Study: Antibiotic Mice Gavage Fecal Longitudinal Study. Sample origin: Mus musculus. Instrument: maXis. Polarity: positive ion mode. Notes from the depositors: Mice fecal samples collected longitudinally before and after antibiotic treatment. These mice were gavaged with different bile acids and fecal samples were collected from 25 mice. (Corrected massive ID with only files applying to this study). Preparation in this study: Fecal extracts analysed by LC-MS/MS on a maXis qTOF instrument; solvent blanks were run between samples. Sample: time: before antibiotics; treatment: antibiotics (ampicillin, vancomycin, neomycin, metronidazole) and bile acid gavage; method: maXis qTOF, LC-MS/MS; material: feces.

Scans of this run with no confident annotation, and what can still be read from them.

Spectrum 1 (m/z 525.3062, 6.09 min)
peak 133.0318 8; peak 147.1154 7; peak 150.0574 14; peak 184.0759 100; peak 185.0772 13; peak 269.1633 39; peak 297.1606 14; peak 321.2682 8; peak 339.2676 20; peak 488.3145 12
Unknown.

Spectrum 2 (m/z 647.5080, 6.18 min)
peak 123.1133 5; peak 161.1316 6 "C12H17+"; peak 195.1304 6; peak 243.2092 13; peak 261.2182 14; peak 262.2238 9; peak 279.2302 100 "C18H31O2+"; peak 280.2333 19; peak 297.2399 25; peak 335.2159 8
Best ion formula, uncertain: C36H71O9+. A better scan would help confirm this. (p = 0.78).
Ranked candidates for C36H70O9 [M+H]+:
  O=C(O)CCCCCCCC(O)C(O)CCCCCCCCOC(=O)CCCCCCCC(O)C(O)CCCCCCCCO (15%)
  other (85%)

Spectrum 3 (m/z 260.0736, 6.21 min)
peak 130.0634 32; peak 158.0613 18; peak 170.0586 17; peak 174.0362 27 "C10H8NS+ (loss of C4H6O2)"; peak 175.0438 29; peak 203.0399 93 "C11H9NOS+•"; peak 204.0470 17 "C11H10NOS+ (loss of C3H4O)"; peak 216.0474 83 "C12H10NOS+ (loss of C2H4O)"; peak 230.0254 35; peak 245.0502 100 "C13H11NO2S+•"
C14H14NO2S+; most likely C14H13NO2S as [M+H]+. No structure assigned. (p = 0.85)

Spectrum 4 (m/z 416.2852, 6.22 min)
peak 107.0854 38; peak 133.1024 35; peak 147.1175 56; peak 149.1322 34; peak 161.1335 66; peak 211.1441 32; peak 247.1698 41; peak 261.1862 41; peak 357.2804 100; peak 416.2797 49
[M+Na]+ of C24H40O4; probably Deoxycholic acid, CC(CCC(=O)O)C1CCC2C3CCC4CC(O)CCC4(C)C3CC(O)C12C or a near isomer. Likely class: Steroids and steroid derivatives. The selected precursor is its M+1 isotope peak. (p = 0.78)

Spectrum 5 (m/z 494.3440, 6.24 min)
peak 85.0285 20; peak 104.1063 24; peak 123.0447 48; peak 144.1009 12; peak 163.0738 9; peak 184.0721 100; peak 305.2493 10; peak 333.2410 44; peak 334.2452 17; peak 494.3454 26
Low-mass fragments fit 123.0447 C7H7O2+, 104.1063 C5H14NO+, 85.0285 C4H5O2+. Possible markers: 104.1063 (choline).

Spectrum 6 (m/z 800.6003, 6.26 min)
peak 355.2621 59 "C24H35O2+"; peak 356.2672 13; peak 357.2777 70 "C24H37O2+"; peak 358.2801 14; peak 373.2726 62 "C24H37O3+"; peak 374.2781 14; peak 408.3096 100 "C24H42NO4+"; peak 409.3115 28; peak 410.3218 11; peak 413.2646 36
Best ion formula, uncertain: C48H82NO8+. (p = 0.62)

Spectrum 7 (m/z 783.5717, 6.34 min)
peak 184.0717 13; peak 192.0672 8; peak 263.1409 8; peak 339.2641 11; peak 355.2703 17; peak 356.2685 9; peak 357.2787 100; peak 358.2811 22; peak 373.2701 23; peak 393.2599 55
Best ion formula, uncertain: C48H79O8+. A better scan would help confirm this.

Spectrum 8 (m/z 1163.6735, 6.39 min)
peak 192.0644 100 "C10H10NO3+"; peak 193.0684 6; peak 230.0456 5 "C12H8NO4+"; peak 293.2108 8 "C18H29O3+"; peak 355.2647 16 "C24H35O2+"; peak 356.2727 7; peak 540.3279 5; peak 564.3242 6; peak 582.3480 20; peak 583.3499 8
C68H95N2O14+; most likely C34H47NO7 as [2M+H]+. No structure assigned. Likely class: Steroids and steroid derivatives. Another ion of the same compound would help confirm this. (p = 0.90)

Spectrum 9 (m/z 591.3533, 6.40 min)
peak 180.1022 11 "C10H14NO2+"; peak 188.1396 22 "C8H18N3O2+"; peak 189.1448 10; peak 222.1273 100 "C16H16N+"; peak 229.1539 17 "C11H21N2O3+"; peak 335.2095 87 "C19H29NO4+•"; peak 336.2132 23; peak 363.1720 10 "C22H23N2O3+"; peak 363.2077 38 "C23H27N2O2+"; peak 364.2126 10
Best ion formula, uncertain: C34H47N4O5+. (p = 0.63)

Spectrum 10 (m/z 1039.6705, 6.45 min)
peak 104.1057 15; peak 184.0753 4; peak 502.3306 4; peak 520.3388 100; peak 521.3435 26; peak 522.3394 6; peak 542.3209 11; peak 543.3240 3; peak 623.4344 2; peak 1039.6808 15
Best ion formula, uncertain: C52H101N2O14P2+. A better scan would help confirm this. Much of the strong signal is not assigned to this ion.

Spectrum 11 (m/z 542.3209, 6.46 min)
peak 104.1072 52 "C5H14NO+"; peak 120.0804 17 "C8H10N+"; peak 146.9817 32; peak 166.0864 40 "C9H12NO2+"; peak 184.0736 16 "C5H15NO4P+"; peak 337.2748 18 "C21H37O3+"; peak 339.2667 9; peak 483.2495 100 "C25H40O7P+ (loss of C3H9N)"; peak 484.2506 23; peak 542.3214 13 "C28H49NO7P+ precursor"
A weak lead: LPC 20:5, C28H48NO7P, [M+H]+. A better scan would help confirm this. (p = 0.56)

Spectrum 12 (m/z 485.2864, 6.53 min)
peak 85.0970 4; peak 95.0854 6 "C7H11+"; peak 97.1007 3; peak 98.9832 27 "H4O4P+"; peak 109.0997 10; peak 123.1165 4 "C9H15+"; peak 155.0109 17 "C3H8O5P+"; peak 173.0185 4; peak 313.2732 100 "C19H37O3+"; peak 314.2762 17
A weak lead: LPG 16:0, C22H45O9P, [M+H]+. A better scan would help confirm this. (p = 0.69)

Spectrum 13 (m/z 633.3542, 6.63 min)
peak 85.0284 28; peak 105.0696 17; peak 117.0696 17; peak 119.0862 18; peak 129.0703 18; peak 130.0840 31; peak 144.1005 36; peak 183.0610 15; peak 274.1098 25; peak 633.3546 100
Low-mass fragments fit 129.0703 C10H9+, 119.0862 C9H11+, 117.0696 C9H9+, 105.0696 C8H9+, 85.0284 C4H5O2+.

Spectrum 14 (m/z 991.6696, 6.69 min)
peak 104.1075 14 "C5H14NO+"; peak 184.0708 10; peak 339.2865 26; peak 340.2881 4; peak 480.3038 5; peak 496.3361 100; peak 497.3397 35; peak 498.3516 5; peak 518.3165 10; peak 991.6783 13 "C48H101N2O14P2+ precursor"
Ion formula C48H101N2O14P2+; adduct and structure open. A better scan would help confirm this. (p = 0.95)

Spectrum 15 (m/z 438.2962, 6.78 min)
peak 84.0801 6 "C5H10N+"; peak 109.1010 8 "C8H13+"; peak 135.1239 8; peak 159.1216 9; peak 185.1361 9; peak 188.0435 10; peak 197.1275 6; peak 266.2834 100 "C18H36N+"; peak 267.2842 17; peak 284.2958 17 "C18H38NO+"
Probably LPE O-16:1, C21H44NO6P, as [M+H]+. (p = 0.74)

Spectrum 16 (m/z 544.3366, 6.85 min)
peak 104.1065 54 "C5H14NO+"; peak 146.9820 34 "C2H5NaO4P+"; peak 237.2217 9 "C16H29O+"; peak 255.2308 8 "C16H31O2+"; peak 339.2888 17 "C21H39O3+"; peak 340.2917 7; peak 485.2628 100 "C23H43NaO7P+ (loss of C3H9N)"; peak 486.2686 31; peak 487.2595 7; peak 544.3334 12 "C26H52NNaO7P+ precursor"
C26H52NNaO7P+; most likely C26H52NO7P as [M+Na]+. No structure assigned. Likely class: Glycerophospholipids. (p = 0.92)

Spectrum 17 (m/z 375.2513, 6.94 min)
peak 109.0995 7; peak 123.0792 7; peak 149.0981 7; peak 151.0751 100 "C9H11O2+"; peak 152.0811 8; peak 175.1467 9; peak 176.0837 11 "C11H12O2+•"; peak 177.0902 12 "C11H13O2+"; peak 191.1077 36; peak 205.1219 11 "C13H17O2+"
Ion formula C23H35O4+; adduct and structure open. A better scan would help confirm this. (p = 0.90)

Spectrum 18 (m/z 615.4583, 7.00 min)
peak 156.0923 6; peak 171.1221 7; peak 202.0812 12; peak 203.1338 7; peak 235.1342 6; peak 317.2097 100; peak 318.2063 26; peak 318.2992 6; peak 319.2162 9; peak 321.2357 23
Best ion formula, uncertain: C36H64NaO6+.

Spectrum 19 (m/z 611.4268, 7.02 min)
peak 93.0706 9 "C7H9+"; peak 116.0712 10; peak 162.0253 10; peak 177.0574 12; peak 184.0767 9; peak 202.0857 13; peak 217.1160 14; peak 315.1745 8 "C23H23O+"; peak 317.2075 100 "C18H30NaO3+"; peak 318.2111 26
Best ion formula, uncertain: C36H60NaO6+. A better scan would help confirm this. (p = 0.70)

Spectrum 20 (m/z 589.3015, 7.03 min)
peak 180.1004 73 "C8H12N4O+•"; peak 181.1058 10; peak 214.0462 16 "C7H8N3O5+"; peak 299.1390 70 "C17H19N2O3+"; peak 300.1431 16; peak 301.1523 100 "C14H23NO6+•"; peak 303.1721 13 "C20H21N3+•"; peak 464.2242 12 "C31H30NO3+"; peak 466.2343 18 "C26H32N3O5+"; peak 467.2411 10
C33H41N4O6+; most likely C33H40N4O6 as [M+H]+. No structure assigned. Likely class: Tetrapyrroles and derivatives. (p = 0.92).
Ranked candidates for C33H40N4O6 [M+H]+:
  C=CC1=C(C)C(Cc2[nH]c(Cc3[nH]c(CC4NC(=O)C(C)=C4C=C)c(C)c3CCC(=O)O)c(CCC(=O)O)c2C)NC1=O (30%)
  C=CC1=C(C)C(Cc2[nH]c(Cc3[nH]c(CC4NC(=O)C(C=C)=C4C)c(C)c3CCC(=O)O)c(CCC(=O)O)c2C)NC1=O (in silico) (3%)
  other (67%)

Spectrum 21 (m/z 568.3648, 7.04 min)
peak 146.0593 100 "C9H8NO+"; peak 161.1334 10; peak 165.0912 99 "C10H13O2+"; peak 166.0948 12; peak 174.0549 75 "C10H8NO2+"; peak 175.0596 11; peak 192.0640 68; peak 215.1399 10; peak 249.1826 10; peak 357.2745 12
Best ion formula, uncertain: C31H54NO6S+. A better scan would help confirm this. (p = 0.76)

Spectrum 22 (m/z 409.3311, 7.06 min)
peak 123.0437 100 "C7H7O2+"; peak 137.0595 29 "C8H9O2+"; peak 147.1110 9; peak 149.0578 22; peak 151.0729 12; peak 163.0757 29 "C10H11O2+"; peak 164.0831 9; peak 171.1167 8 "C13H15+"; peak 177.0807 9; peak 189.0606 9
Best ion formula, uncertain: C25H45O4+. (p = 0.65)

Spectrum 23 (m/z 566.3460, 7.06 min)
peak 146.0601 100 "C9H8NO+"; peak 147.0602 11; peak 165.0915 41 "C10H13O2+"; peak 174.0546 23 "C10H8NO2+"; peak 192.0680 40; peak 193.0643 9 "C14H9O+"; peak 205.0987 7; peak 215.1857 7; peak 279.2348 7; peak 357.2770 16 "C24H37O2+"
C34H48NO6+; most likely C34H47NO6 as [M+H]+. No structure assigned. A better scan would help confirm this. (p = 0.84).
Ranked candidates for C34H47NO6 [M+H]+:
  CC(CCC(=O)O)C1CCC2C3C(O)CC4CC(OC(=O)CC5C(=O)Nc6ccccc65)CCC4(C)C3CCC12C (in silico) (14%)
  CC(CCC(=O)O)C1CCC2C3CC(O)C4CC(OC(=O)CC5C(=O)Nc6ccccc65)CCC4(C)C3CCC12C (in silico) (4%)
  other (82%)

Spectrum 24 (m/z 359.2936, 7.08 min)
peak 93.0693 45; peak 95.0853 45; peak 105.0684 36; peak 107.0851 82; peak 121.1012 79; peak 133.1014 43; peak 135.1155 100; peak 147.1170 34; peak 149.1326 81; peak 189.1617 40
[M+H-H2O]+ of C24H40O3; best candidate, uncertain: Lithocholic acid, CC(CCC(=O)O)C1CCC2C3CCC4CC(O)CCC4(C)C3CCC12C.

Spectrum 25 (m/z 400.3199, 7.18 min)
peak 95.0855 70 "C7H11+"; peak 107.0856 60 "C8H11+"; peak 109.1003 59 "C8H13+"; peak 121.1028 60; peak 133.1010 43 "C10H13+"; peak 135.1159 100 "C10H15+"; peak 147.1157 56; peak 149.1317 85 "C11H17+"; peak 161.1324 41 "C12H17+"; peak 213.1658 40
Best ion formula, uncertain: C26H42NO2+. Another ion of the same compound would help confirm this. (p = 0.81)

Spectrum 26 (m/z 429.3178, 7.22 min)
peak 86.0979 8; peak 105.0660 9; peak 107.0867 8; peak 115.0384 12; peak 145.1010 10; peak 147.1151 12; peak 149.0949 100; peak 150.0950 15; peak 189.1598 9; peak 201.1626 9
Low-mass fragments fit 145.1010 C11H13+, 115.0384 C5H7O3+, 105.0660 C3H9N2O2+.

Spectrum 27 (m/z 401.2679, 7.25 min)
peak 93.0700 11 "C7H9+"; peak 95.0874 12; peak 105.0718 13; peak 107.0847 19 "C8H11+"; peak 121.1041 18; peak 135.1173 23 "C10H15+"; peak 149.1341 18; peak 151.0749 100 "C9H11O2+"; peak 191.1062 32 "C12H15O2+"; peak 205.1213 12 "C13H17O2+"
Tentatively 11'-carboxy-gamma-tocotrienol, CC(=CCCC1(C)CCc2cc(O)c(C)c(C)c2O1)CCC=C(C)CCC(=O)O or a related isomer (C25H36O4, [M+H]+). (p = 0.52).
Ranked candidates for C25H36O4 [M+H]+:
  11'-carboxy-gamma-tocotrienol, CC(=CCCC1(C)CCc2cc(O)c(C)c(C)c2O1)CCC=C(C)CCC(=O)O (49%)
  other (51%)

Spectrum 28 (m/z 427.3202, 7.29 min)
peak 95.0857 5 "C7H11+"; peak 123.0821 5; peak 123.1137 5; peak 135.1190 5; peak 149.0957 7 "C10H13O+"; peak 151.0744 100 "C9H11O2+"; peak 152.0816 13; peak 177.0902 8 "C11H13O2+"; peak 191.1068 25 "C12H15O2+"; peak 205.1188 9
Best ion formula, uncertain: C28H43O3+. A better scan would help confirm this. (p = 0.79)

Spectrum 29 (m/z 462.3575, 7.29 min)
peak 107.0855 4 "C8H11+"; peak 109.1003 7 "C8H13+"; peak 135.1159 7 "C10H15+"; peak 151.0754 100 "C9H11O2+"; peak 152.0793 17; peak 153.1269 5 "C10H17O+"; peak 177.0908 9 "C11H13O2+"; peak 191.1037 27; peak 203.1045 5; peak 205.1203 5
Best ion formula, uncertain: C28H48NO4+. A better scan would help confirm this. (p = 0.83)

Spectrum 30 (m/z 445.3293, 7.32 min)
peak 121.1006 9 "C9H13+"; peak 133.1018 8 "C10H13+"; peak 135.1170 9 "C10H15+"; peak 149.0939 14; peak 151.0762 100 "C9H11O2+"; peak 152.0775 11; peak 177.0900 8 "C11H13O2+"; peak 189.0910 9 "C12H13O2+"; peak 191.1084 19; peak 205.1198 20
Best ion formula, uncertain: C28H45O4+. Another ion of the same compound would help confirm this. (p = 0.75)
